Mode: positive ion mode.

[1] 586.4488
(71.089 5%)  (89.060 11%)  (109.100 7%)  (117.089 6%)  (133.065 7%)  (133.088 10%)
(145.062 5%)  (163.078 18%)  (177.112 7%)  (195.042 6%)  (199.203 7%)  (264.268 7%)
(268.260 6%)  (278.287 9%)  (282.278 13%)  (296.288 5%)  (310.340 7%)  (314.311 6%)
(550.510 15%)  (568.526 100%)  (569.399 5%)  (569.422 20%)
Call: Neutral losses: NH3 to 569.422. Low-mass fragments fit 89.060 C4H9O2+. tR 663 s.

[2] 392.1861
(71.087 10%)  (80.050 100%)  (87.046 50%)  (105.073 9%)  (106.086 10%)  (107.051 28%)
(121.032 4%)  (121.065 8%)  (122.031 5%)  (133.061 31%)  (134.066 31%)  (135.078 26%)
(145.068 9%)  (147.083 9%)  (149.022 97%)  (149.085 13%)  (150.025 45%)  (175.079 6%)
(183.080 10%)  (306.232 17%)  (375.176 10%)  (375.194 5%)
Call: Low-mass fragments fit 106.086 C4H12NO2+, 87.046 C4H7O2+, 80.050 C5H6N+, 71.087 C5H11+. tR 671 s.

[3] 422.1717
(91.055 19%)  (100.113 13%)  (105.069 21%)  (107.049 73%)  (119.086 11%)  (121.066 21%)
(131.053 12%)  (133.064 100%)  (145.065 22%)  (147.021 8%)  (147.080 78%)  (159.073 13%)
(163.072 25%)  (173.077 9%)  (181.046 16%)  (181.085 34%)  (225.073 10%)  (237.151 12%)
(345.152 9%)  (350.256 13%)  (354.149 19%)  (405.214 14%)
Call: Low-mass fragments fit 100.113 C6H14N+, 91.055 C7H7+. Possible markers: 91.055 (benzyl or tropylium). tR 672 s.

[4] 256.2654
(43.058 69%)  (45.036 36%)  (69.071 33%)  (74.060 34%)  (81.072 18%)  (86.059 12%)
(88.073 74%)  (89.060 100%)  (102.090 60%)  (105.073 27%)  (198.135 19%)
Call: Low-mass fragments fit 74.060 C3H8NO+, 69.071 C5H9+. tR 673 s.

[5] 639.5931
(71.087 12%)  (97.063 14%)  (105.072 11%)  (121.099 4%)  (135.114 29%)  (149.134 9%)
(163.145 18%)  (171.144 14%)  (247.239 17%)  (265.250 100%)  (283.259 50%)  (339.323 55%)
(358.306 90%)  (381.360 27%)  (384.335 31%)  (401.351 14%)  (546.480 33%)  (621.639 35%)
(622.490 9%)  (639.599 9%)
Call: Tentative composition C40H79O5+. A better scan would help confirm this. tR 674 s.

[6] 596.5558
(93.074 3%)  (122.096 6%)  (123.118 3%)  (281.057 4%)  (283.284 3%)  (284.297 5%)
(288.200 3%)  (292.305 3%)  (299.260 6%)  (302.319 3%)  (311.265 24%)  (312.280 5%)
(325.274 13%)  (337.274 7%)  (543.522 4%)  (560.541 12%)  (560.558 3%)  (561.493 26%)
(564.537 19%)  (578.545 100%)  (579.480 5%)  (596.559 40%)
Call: Neutral losses: H2O to 578.545. tR 675 s.

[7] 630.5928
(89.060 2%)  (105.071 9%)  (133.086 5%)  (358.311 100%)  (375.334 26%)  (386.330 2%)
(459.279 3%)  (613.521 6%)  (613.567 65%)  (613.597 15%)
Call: Tentative composition C40H76N3O2+. (p = 0.81). tR 675 s.
Assigned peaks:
- 105.071 C8H9+
- 358.311 C24H40NO+
- 613.567 C40H73N2O2+ loss of NH3

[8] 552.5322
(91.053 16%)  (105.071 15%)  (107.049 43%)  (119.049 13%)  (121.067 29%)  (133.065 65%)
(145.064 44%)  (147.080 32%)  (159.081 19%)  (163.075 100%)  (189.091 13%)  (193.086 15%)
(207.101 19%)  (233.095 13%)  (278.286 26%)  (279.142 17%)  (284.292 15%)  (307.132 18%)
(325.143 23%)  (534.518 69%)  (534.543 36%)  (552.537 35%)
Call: Composition C35H70NO3+; not identified further. tR 680 s.

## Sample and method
Source given for the study: unidentified soil organisms
Instrument: TripleTOF 5600
Study design: Untargeted metabolomics of soil samples was used to study how soil metabolites change under different nitrogen deposition conditions.
Method: positive mode, TripleTOF 5600
Material: soil
Project: Nitrogen deposition soil samples
